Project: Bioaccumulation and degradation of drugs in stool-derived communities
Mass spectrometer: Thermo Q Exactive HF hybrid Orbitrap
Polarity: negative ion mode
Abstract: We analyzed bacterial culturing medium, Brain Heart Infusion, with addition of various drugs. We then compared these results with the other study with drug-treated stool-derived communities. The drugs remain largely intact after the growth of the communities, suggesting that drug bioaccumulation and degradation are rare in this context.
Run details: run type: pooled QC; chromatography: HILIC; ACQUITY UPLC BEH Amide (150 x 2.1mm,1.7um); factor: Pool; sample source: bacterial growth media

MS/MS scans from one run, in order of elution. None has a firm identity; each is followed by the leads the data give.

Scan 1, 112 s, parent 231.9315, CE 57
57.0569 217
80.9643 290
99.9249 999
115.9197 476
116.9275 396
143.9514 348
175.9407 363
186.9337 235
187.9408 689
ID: Likely inorganic or metal-containing ion. Confidence 0.80.

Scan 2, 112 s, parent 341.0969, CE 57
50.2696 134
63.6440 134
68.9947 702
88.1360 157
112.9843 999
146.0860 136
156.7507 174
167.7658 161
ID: Tentatively Pyroglutamylvaline, CC(C)C(NC(=O)C1CCC(=O)N1)C(=O)O or a related isomer (C10H16N2O4, [M+CF3COO]-). This ion alone may not settle the call. Confidence 0.57.

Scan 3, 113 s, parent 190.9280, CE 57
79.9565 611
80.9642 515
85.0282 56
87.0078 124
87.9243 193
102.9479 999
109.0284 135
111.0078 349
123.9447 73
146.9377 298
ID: Likely inorganic or metal-containing ion. Confidence 0.80.

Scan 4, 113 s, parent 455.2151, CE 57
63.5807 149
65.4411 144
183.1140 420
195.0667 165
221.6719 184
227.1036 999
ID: Ion formula C20H31N4O8-; adduct and structure open. This ion alone may not settle the call. Confidence 0.98.

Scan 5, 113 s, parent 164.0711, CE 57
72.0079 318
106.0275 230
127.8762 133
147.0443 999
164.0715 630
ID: Tentatively Phenylalanine, NC(Cc1ccccc1)C(=O)O or a related isomer (C9H11NO2, [M-H]-). Class: Carboxylic acids and derivatives. Confidence 0.65.
Possible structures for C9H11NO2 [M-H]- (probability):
- 42% Phenylalanine, NC(Cc1ccccc1)C(=O)O
- 58% none of these

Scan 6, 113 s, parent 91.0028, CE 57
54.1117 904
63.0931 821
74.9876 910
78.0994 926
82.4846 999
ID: Likely inorganic or metal-containing ion. This scan alone may not settle the call. Confidence 0.70.

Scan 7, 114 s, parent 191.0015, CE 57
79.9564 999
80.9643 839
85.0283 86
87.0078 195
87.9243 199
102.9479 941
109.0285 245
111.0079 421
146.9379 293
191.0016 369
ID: Assigned ions: 111.0079 C5H3O3-, 109.0285 C6H5O2-, 87.0078 C3H3O3-, 85.0283 C4H5O2-, 80.9643 HO3S-. Ion formula probably C6H7O5S-. Confidence 0.80. The spectrum may be mixed.

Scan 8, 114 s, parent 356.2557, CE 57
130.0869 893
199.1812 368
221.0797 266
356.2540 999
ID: Ion formula probably C18H34N3O4-. Confidence 0.80.
Possible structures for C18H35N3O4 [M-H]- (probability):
- 30% Leu-leu-leu, CC(C)CC(N)C(=O)NC(CC(C)C)C(=O)NC(CC(C)C)C(=O)O
- 10% Ile-Ile-Ile, CCC(C)C(N)C(=O)NC(C(=O)NC(C(=O)O)C(C)CC)C(C)CC
- 5% Ile-Ile-Leu, CCC(C)C(N)C(=O)NC(C(=O)NC(CC(C)C)C(=O)O)C(C)CC
- 4% Leu-Ile-Ile, CCC(C)C(NC(=O)C(NC(=O)C(N)CC(C)C)C(C)CC)C(=O)O
- 4% Ile-Leu-Leu, CCC(C)C(N)C(=O)NC(CC(C)C)C(=O)NC(CC(C)C)C(=O)O
- 47% none of these

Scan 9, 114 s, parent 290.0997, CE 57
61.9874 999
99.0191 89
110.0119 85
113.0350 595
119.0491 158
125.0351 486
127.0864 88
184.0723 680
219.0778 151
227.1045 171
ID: Ranked ion formulas (unconfirmed): C10H16N3O7- (score 0.59, explains 83%).

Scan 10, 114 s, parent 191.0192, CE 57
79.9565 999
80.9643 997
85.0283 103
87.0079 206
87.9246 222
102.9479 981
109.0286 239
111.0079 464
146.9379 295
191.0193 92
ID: Fragments: 111.0079 C5H3O3-, 87.0079 C3H3O3-, 85.0283 C4H5O2-. Ion formula C6H7O7-; adduct and structure open. Much of the strong signal is not assigned to this ion. The spectrum may be mixed.

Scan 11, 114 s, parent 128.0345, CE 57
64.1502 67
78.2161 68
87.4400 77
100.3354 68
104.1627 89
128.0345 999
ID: Ion formula probably C5H6NO3-. This scan alone may not settle the call.

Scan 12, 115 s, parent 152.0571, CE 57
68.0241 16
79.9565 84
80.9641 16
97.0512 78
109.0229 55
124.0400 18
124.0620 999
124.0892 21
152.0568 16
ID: Ion formula probably C5H6N5O-. Confidence 0.60.

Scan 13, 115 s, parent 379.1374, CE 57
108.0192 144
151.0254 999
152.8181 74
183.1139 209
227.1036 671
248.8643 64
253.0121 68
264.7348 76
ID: Not annotated.

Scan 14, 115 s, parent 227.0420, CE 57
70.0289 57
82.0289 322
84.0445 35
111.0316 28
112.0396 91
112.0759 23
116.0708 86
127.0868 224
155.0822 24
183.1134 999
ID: Ion formula C7H7N4O5-; adduct and structure open. This ion alone may not settle the call. The spectrum may be mixed.

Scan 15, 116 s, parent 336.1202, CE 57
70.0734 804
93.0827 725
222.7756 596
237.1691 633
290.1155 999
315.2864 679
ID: Ion formula probably C15H18N3O6-. This scan alone may not settle the call. Much of the strong signal is not assigned to this ion.

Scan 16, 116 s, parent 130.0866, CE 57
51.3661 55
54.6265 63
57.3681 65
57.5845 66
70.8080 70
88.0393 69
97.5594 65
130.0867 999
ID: Ion formula C6H12NO2-; adduct and structure open. This scan alone may not settle the call.

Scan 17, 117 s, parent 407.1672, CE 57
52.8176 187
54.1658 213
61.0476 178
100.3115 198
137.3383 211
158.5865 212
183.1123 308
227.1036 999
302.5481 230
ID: Ion formula probably C16H27N2O10-. Much of the strong signal is not assigned to this ion.

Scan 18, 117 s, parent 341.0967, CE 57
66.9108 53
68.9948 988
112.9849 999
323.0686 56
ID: Tentatively Pyroglutamylvaline, CC(C)C(NC(=O)C1CCC(=O)N1)C(=O)O or a related isomer (C10H16N2O4, [M+CF3COO]-). Class: Carboxylic acids and derivatives. This ion alone may not settle the call. Confidence 0.57.

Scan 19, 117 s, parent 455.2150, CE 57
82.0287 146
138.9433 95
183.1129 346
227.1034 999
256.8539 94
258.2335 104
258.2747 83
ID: Ion formula probably C20H31N4O8-. Confidence 0.81.

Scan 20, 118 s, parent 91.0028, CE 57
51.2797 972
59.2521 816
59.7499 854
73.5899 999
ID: Likely inorganic or metal-containing ion. This scan alone may not settle the call. Confidence 0.71.

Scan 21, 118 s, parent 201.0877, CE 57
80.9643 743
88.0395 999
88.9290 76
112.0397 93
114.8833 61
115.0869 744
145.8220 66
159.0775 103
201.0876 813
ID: [M-H]- of C8H14N2O4; probably 2-[[(2S)-2-acetamidopropanoyl]amino]propanoic acid, CC(=O)NC(C)C(=O)NC(C)C(=O)O or a near isomer. Class: Carboxylic acids and derivatives. Confidence 0.77.
Possible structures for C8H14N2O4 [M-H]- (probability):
- 77% 2-[[(2S)-2-acetamidopropanoyl]amino]propanoic acid, CC(=O)NC(C)C(=O)NC(C)C(=O)O
- 23% none of these

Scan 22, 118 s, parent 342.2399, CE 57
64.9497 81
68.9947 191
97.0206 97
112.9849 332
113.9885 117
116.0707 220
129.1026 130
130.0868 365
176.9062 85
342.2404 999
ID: Peaks explained: 130.0868 C6H12NO2-, 129.1026 C6H13N2O-, 116.0707 C5H10NO2-. Likely formula C17H33N3O4 ([M-H]-, ion C17H32N3O4-).

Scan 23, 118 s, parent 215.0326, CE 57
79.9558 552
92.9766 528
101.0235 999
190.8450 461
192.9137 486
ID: Likely inorganic or metal-containing ion. Confidence 0.65.

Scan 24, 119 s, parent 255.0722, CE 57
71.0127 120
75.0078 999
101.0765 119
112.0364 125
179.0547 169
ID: Likely formula C8H16O9 ([M-H]-, ion C8H15O9-). Confidence 0.72.
Possible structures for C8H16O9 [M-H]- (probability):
- 12% 2,3,4,5,6,7,8-heptahydroxyoctanoic acid, O=C(O)C(O)C(O)C(O)C(O)C(O)C(O)CO
- 88% none of these

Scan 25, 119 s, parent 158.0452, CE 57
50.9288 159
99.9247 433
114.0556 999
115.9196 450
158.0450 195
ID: Likely formula C6H9NO4 ([M-H]-, ion C6H8NO4-).

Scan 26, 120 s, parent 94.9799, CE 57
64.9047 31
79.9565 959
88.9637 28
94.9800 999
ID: Likely Methanesulfonic acid, CS(=O)(=O)O (CH4O3S, [M-H]-). This scan alone may not settle the call. Confidence 0.76.
Possible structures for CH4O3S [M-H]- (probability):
- 76% Methanesulfonic acid, CS(=O)(=O)O
- 24% none of these

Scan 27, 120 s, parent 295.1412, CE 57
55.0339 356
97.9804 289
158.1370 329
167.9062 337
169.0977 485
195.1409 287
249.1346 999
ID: Ion formula C13H19N4O4-; adduct and structure open. This ion alone may not settle the call.

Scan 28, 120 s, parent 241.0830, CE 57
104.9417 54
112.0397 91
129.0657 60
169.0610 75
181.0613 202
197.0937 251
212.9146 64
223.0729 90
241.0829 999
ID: Ion formula C10H13N2O5-; adduct and structure open. This scan alone may not settle the call.

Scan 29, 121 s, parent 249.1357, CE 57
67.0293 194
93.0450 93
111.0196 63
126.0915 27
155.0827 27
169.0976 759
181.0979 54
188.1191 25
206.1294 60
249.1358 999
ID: Tentatively Cyclo(histidyl-leucyl), CC(C)CC1NC(=O)C(Cc2cnc[nH]2)NC1=O or a related isomer (C12H18N4O2, [M-H]-). Class: Carboxylic acids and derivatives. Confidence 0.67.
Possible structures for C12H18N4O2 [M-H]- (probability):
- 67% Cyclo(histidyl-leucyl), CC(C)CC1NC(=O)C(Cc2cnc[nH]2)NC1=O
- 33% none of these

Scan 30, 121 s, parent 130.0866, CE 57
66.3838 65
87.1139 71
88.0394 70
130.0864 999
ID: Ion formula probably C6H12NO2-. This scan alone may not settle the call.

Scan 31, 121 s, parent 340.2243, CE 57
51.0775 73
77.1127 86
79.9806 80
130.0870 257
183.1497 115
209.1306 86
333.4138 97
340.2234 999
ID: Ion formula C17H30N3O4-; adduct and structure open.

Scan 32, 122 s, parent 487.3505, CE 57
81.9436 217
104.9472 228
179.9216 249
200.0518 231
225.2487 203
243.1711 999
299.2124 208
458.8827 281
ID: Ion formula C24H47N4O6-; adduct and structure open. This ion alone may not settle the call.

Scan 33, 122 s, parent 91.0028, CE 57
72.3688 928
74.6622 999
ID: Likely inorganic or metal-containing ion. This scan alone may not settle the call. Confidence 0.76.

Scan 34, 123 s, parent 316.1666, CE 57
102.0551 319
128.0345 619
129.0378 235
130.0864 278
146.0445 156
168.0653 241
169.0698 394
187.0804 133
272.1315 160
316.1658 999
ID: Ion formula probably C17H22N3O3-. Confidence 0.58. The spectrum may be mixed.
Possible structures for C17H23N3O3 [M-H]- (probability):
- 7% CC(C)CC(NC(=O)C(N)Cc1c[nH]c2ccccc12)C(=O)O
- 5% tryptophylisoleucine, CCC(C)C(NC(=O)C(N)Cc1c[nH]c2ccccc12)C(=O)O
- 88% none of these
